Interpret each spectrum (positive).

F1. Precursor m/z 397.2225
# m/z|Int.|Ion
68.042|4.7|
121.101|2.1|
133.102|2.6|
161.096|8.3|C11H13O+
175.149|4.8|C13H19+
189.163|6.3|C14H21+
217.159|90.6|C15H21O+
235.169|100.0|C15H23O2+
397.220|2.5|C21H33O7+ (precursor)
Interpretation: Ion C21H33O7+, likely [M+H]+ of C21H32O7; structure open. Likely class: Prenol lipids. (p = 0.71). tR 540 s.

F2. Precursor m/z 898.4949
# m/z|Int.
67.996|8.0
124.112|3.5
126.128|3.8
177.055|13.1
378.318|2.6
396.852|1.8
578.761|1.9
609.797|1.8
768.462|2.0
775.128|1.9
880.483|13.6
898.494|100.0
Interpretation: Neutral losses: H2O to 880.483. Small ions: 126.128 C8H16N+, 124.112 C8H14N+. tR 546 s.

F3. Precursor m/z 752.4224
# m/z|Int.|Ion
68.090|13.8|
68.094|12.7|
71.050|10.8|C4H7O+
85.029|40.6|C4H5O2+
100.076|100.0|C5H10NO+
103.034|5.2|
129.055|23.5|C6H9O3+
147.065|10.4|C6H11O4+
157.101|10.2|C12H13+
253.195|63.1|C19H25+
271.206|28.1|C19H27O+
397.165|6.9|C23H25O6+
426.299|39.8|C24H42O6+•
444.310|58.5|C27H42NO4+
579.315|5.6|
606.362|23.4|C30H54O12+•
752.429|36.3|C39H62NO13+ (precursor)
Interpretation: Ion C39H62NO13+, likely [M+H]+ of C39H61NO13; structure open. (p = 0.71). tR 548 s.

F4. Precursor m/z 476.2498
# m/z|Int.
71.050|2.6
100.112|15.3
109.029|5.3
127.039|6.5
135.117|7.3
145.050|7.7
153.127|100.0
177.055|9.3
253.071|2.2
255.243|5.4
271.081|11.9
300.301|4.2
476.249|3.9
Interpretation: Candidate ion formulas, none certain: C22H38NO10+ (84% of fragment height). If C22H38NO10+: fragments: 271.081 C12H15O7+, 177.055 C10H9O3+, 153.127 C10H17O+, 145.050 C6H9O4+, 135.117 C10H15+, 127.039 C6H7O3+, 109.029 C6H5O2+. tR 550 s.

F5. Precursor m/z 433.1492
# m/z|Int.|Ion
81.034|14.9|C5H5O+
145.064|12.8|C10H9O+
155.070|7.4|C8H11O3+
167.071|26.6|C9H11O3+
173.059|11.6|C11H9O2+
181.049|10.6|C9H9O4+
217.050|40.6|C12H9O4+
217.085|13.7|
235.095|6.9|
249.076|66.8|C13H13O5+
253.194|8.4|
271.096|13.0|C16H15O4+
279.086|40.2|C14H15O6+
284.066|5.7|
299.091|21.7|C17H15O5+
331.117|100.0|C18H19O6+
392.055|9.5|
410.067|5.9|
Interpretation: Tentative composition C22H25O9+. (p = 0.79). tR 557 s.

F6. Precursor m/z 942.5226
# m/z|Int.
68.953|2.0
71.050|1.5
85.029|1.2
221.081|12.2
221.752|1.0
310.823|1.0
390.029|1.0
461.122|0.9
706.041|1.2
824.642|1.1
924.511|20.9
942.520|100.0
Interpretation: Neutral losses: H2O to 924.511. Small ions: 85.029 C4H5O2+, 71.050 C4H7O+. tR 562 s.

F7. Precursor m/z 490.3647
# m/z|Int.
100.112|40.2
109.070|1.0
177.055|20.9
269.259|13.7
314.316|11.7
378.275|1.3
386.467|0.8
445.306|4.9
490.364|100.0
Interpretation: Neutral losses: C2H7N to 445.306. Small ions: 100.112 C6H14N+. tR 577 s.

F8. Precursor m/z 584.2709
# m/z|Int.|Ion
62.896|4.3|
81.034|6.5|C5H5O+
85.029|6.2|C4H5O2+
107.016|5.2|
109.029|40.4|C6H5O2+
127.039|44.1|C6H7O3+
145.050|50.6|C6H9O4+
165.091|100.0|C10H13O2+
253.071|9.9|C12H13O6+
271.081|90.7|C12H15O7+
279.158|5.3|
289.091|8.6|
489.009|5.0|
Interpretation: Tentative composition C28H42NO12+. (p = 0.64). tR 580 s.

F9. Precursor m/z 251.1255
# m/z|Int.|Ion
59.050|2.9|C3H7O+
81.071|3.2|C6H9+
93.070|3.0|C7H9+
95.086|3.8|C7H11+
97.002|3.5|
107.086|2.4|C8H11+
109.065|2.4|C7H9O+
119.086|2.6|C9H11+
123.117|2.6|C9H15+
135.081|2.8|C9H11O+
135.116|2.3|C10H15+
177.128|3.1|C12H17O+ (loss of H3NaO3)
187.148|2.4|
205.159|2.4|
215.143|4.1|
233.118|2.6|
233.154|17.9|
251.125|100.0|C12H20NaO4+ (precursor)
Interpretation: The ion is C12H20NaO4+. Another ion of the same compound would help confirm this. (p = 0.98). tR 586 s.

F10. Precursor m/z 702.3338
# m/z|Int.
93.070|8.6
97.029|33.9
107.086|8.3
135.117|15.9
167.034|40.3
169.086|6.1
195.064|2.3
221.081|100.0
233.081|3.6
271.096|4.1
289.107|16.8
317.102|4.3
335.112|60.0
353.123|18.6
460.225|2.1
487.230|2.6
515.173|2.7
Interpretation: Candidate ion formulas, none certain: C40H46F2N3O6+ (100% of fragment height). If right, neutral C40H45F2N3O6, [M+H]+. If C40H46F2N3O6+: assigned ions: 317.102 C17H17O6+, 289.107 C16H17O5+, 271.096 C16H15O4+, 221.081 C12H13O4+, 169.086 C9H13O3+, 167.034 C8H7O4+, 135.117 C10H15+, 107.086 C8H11+. tR 590 s.

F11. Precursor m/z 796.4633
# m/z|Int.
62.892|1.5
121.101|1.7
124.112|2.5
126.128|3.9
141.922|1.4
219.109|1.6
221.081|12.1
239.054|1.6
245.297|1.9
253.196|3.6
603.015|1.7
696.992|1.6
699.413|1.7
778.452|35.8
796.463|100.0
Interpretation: Neutral losses: H2O to 778.452. Small ions: 126.128 C8H16N+, 124.112 C8H14N+. tR 598 s.

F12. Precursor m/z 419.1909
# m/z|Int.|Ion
69.070|25.7|C5H9+
81.070|4.2|C6H9+
97.001|2.7|
107.086|4.5|C8H11+
109.102|5.1|C8H13+
123.117|43.5|C9H15+
141.018|5.4|C6H5O4+
151.112|100.0|C10H15O+
243.159|10.5|C13H23O4+
327.144|17.5|C16H23O7+ (loss of C3H8O3)
Interpretation: Tentative composition C19H31O10+. Another ion of the same compound would help confirm this. (p = 0.61). tR 600 s.

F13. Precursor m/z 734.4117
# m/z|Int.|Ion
71.050|45.5|C4H7O+
75.045|9.6|C3H7O2+
83.050|6.3|C5H7O+
85.029|100.0|C4H5O2+
97.003|6.2|
117.054|6.3|C5H9O3+
127.039|10.7|C6H7O3+
129.055|61.3|C6H9O3+
145.050|9.3|C6H9O4+
147.065|33.5|C6H11O4+
147.117|7.4|C11H15+
157.102|13.1|C12H13+
163.061|8.9|C6H11O5+
253.195|43.0|C19H25+
271.206|10.7|C19H27O+
579.318|48.1|C31H47O10+
584.032|6.6|
734.409|20.9|C39H60NO12+ (precursor)
Interpretation: Tentative composition C39H60NO12+. (p = 0.55). tR 607 s.

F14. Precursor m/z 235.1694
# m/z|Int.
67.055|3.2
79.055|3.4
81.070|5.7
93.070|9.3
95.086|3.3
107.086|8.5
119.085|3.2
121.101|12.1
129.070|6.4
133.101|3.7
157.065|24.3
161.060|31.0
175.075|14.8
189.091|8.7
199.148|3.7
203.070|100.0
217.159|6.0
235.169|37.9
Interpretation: Tentative composition C15H23O2+. Some main peaks are unassigned, so the spectrum may be mixed. tR 613 s.

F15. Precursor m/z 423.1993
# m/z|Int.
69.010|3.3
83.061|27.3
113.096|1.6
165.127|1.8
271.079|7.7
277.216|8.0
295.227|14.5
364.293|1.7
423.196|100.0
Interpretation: Small ions: 165.127 C11H17O+, 113.096 C7H13O+, 83.061 C4H7N2+. tR 638 s.

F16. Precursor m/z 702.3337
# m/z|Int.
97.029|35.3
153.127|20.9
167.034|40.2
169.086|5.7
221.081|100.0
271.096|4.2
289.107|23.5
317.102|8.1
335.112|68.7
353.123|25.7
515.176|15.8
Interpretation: Candidate ion formulas, none certain: C33H52NO15+ (84% of fragment height). If right, neutral C33H48O15, [M+NH4]+. If C33H52NO15+: main product ions: 515.176 C23H31O13+, 353.123 C17H21O8+, 335.112 C17H19O7+, 317.102 C17H17O6+, 289.107 C16H17O5+, 221.081 C12H13O4+, 169.086 C9H13O3+, 167.034 C8H7O4+, 153.127 C10H17O+, 97.029 C5H5O2+. tR 655 s.

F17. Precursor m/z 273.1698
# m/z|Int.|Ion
81.070|6.6|C6H9+
95.086|6.1|C7H11+
119.086|11.6|C9H11+
121.101|15.9|C9H13+
131.086|12.3|C10H11+
133.101|15.4|C10H13+
135.117|6.8|C10H15+
139.112|11.3|C9H15O+
145.101|12.3|C11H13+
147.081|11.9|C10H11O+
149.096|6.9|C10H13O+
159.116|6.5|C12H15+
161.096|15.8|C11H13O+
163.112|15.8|C11H15O+
227.127|15.0|C12H19O4+ (loss of C2H6O)
245.138|100.0|C12H21O5+ (loss of C2H4)
245.190|21.0|
255.174|15.9|
Interpretation: Ion C14H25O5+, likely [M+H]+ of C14H24O5; structure open. (p = 0.85). tR 672 s.

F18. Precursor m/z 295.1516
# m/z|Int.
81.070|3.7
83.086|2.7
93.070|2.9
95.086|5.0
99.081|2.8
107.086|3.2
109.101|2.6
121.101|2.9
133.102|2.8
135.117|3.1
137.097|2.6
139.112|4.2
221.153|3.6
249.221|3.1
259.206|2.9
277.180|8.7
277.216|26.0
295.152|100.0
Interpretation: The ion is C14H24NaO5+. Another ion of the same compound would help confirm this. tR 672 s.

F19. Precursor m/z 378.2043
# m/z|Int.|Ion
68.021|4.2|
69.034|47.7|C4H5O+
107.086|2.1|
121.101|3.4|
149.096|3.9|
157.041|5.9|C8H10ClO+
187.133|9.4|C10H19O3+
203.083|18.3|C10H16ClO2+
221.094|100.0|C10H18ClO3+
271.110|5.8|
325.157|5.5|C18H26ClO3+ (loss of 2 H2O + NH3)
343.168|5.5|C18H28ClO4+ (loss of H2O + NH3)
361.177|6.8|C18H30ClO5+ (loss of NH3)
Interpretation: Tentative composition C18H33ClNO5+. Another ion of the same compound would help confirm this. (p = 0.56). tR 725 s.

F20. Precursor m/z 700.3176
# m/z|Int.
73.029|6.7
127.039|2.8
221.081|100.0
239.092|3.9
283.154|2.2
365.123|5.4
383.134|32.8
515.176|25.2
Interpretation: Candidate ion formulas, none certain: C33H50NO15+ (69% of fragment height). If right, neutral C33H46O15, [M+NH4]+. If C33H50NO15+: peaks explained: 515.176 C23H31O13+, 383.134 C18H23O9+, 365.123 C18H21O8+, 221.081 C12H13O4+, 73.029 C3H5O2+. tR 736 s.

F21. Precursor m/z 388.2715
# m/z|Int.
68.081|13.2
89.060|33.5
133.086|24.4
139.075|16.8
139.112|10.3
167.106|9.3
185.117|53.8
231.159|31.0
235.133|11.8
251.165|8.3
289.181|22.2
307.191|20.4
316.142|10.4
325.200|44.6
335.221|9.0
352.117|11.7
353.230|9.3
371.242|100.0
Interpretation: Small ions: 139.112 C9H15O+, 139.075 C8H11O2+, 133.086 C6H13O3+, 89.060 C4H9O2+. tR 749 s.

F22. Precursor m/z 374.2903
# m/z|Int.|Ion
81.070|18.5|C6H9+
93.070|15.0|C7H9+
95.086|13.2|C7H11+
107.086|13.7|C8H11+
119.086|15.4|C9H11+
121.101|20.3|C9H13+
133.101|14.8|C10H13+
135.116|11.6|C10H15+
147.117|13.1|C11H15+
149.132|14.9|C11H17+
195.138|34.8|C12H19O2+
235.169|53.7|
241.180|100.0|C14H25O3+
257.190|11.1|C18H25O+
275.200|82.1|C18H27O2+ (loss of C2H13NO3)
281.211|52.4|C17H29O3+ (loss of C3H11NO2)
303.232|23.1|C20H31O2+ (loss of H9NO3)
321.243|68.8|C20H33O3+ (loss of 2 H2O + NH3)
Interpretation: Ion C20H40NO5+, likely [M+NH4]+ of C20H36O5; structure open. (p = 0.82). tR 773 s.

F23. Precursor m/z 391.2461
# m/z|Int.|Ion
57.070|1.5|C4H9+
71.086|2.8|C5H11+
149.023|10.6|C8H5O3+
167.034|2.4|C8H7O4+
243.769|1.0|
389.722|1.4|
391.248|100.0|C21H36NaO5+ (precursor)
Interpretation: Ion C21H36NaO5+, likely [M+Na]+ of C21H36O5; structure open. Likely class: Fatty Acyls. This scan alone may not settle the call. (p = 0.70). tR 807 s.
Chance of each structure for C21H36O5 [M+Na]+: 2-(2,3-dihydroxypropoxy)octadeca-9,12,15-trienoic acid, CCC=CCC=CCC=CCCCCCCC(OCC(O)CO)C(=O)O, p=0.16; something else, p=0.84

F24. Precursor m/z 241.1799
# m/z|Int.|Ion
67.055|51.8|C5H7+
69.070|11.2|C5H9+
81.070|65.6|C6H9+
83.086|13.1|C6H11+
85.065|14.6|C5H9O+
93.070|35.3|C7H9+
95.086|22.5|C7H11+
97.065|14.0|C6H9O+
107.086|18.3|C8H11+
111.081|12.2|C7H11O+
121.101|16.8|C9H13+
133.101|18.6|
135.117|32.1|C10H15+
149.132|100.0|C11H17+ (loss of C3H8O3)
159.117|44.6|C12H15+ (loss of C2H10O3)
177.127|23.1|C12H17O+ (loss of C2H8O2)
195.138|62.7|C12H19O2+ (loss of C2H6O)
213.148|8.1|C12H21O3+ (loss of C2H4)
Interpretation: Tentatively the lipid FA 12:2;O ethyl ester (C14H24O3, [M+H]+). (p = 0.57). tR 814 s.

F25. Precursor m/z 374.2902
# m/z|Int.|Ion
72.045|10.0|C3H6NO+
74.061|3.6|C3H8NO+
76.040|6.2|C2H6NO2+
81.070|1.9|C6H9+
83.086|2.1|C6H11+
88.040|6.4|C3H6NO2+
95.086|3.7|C7H11+
109.101|1.8|
114.055|1.6|
118.050|48.0|C4H8NO3+
132.066|1.9|
308.257|2.1|
310.275|3.1|C19H36NO2+ (loss of CH2O2 + H2O)
320.260|2.5|
328.282|1.5|
338.271|5.6|
356.279|10.4|
374.290|100.0|C20H40NO5+ (precursor)
Interpretation: Ion C20H40NO5+, likely [M+H]+ of C20H39NO5; structure open. (p = 0.88). tR 819 s.

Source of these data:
Organism or sample type: Solanum
Mass spectrometer: Q Exactive Plus
Preparation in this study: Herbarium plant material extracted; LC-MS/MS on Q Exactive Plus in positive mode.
Material: herbarium plant specimen
Method: positive mode, Q Exactive Plus
Project: RFA Herbarium Solanum samples 2018
Repository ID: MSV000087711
